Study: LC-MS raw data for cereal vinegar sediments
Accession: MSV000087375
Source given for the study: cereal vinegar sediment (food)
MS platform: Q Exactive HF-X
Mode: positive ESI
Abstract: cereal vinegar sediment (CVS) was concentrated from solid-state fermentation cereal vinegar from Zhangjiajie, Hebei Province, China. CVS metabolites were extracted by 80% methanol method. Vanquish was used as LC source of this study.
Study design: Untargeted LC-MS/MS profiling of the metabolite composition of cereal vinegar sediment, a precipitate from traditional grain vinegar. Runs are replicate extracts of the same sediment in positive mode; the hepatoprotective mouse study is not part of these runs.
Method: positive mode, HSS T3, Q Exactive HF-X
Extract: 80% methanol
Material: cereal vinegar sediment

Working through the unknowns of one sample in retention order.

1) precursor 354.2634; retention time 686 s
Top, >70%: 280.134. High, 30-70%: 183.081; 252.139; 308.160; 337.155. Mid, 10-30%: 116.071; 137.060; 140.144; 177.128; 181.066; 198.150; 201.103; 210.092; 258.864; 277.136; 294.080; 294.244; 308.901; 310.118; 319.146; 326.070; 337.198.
Mass differences fit C2H4O2 to 294.244. Low-mass fragments fit 140.144 C9H18N+, 116.071 C5H10NO2+. No confident formula. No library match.

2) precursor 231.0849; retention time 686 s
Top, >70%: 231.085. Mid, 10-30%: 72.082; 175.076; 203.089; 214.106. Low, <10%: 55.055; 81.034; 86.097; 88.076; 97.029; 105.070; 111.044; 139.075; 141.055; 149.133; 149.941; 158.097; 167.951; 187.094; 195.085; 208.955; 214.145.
Low-mass fragments fit 111.044 C6H7O2+, 105.070 C8H9+, 97.029 C5H5O2+, 88.076 C4H10NO+, 81.034 C5H5O+, 72.082 C4H10N+, 55.055 C4H7+. No confident formula. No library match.

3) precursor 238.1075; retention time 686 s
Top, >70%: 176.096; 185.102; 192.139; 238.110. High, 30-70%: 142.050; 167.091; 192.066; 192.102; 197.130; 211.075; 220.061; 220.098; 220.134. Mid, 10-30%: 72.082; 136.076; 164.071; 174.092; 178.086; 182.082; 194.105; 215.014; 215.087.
Ion formula probably C12H16NO4+.
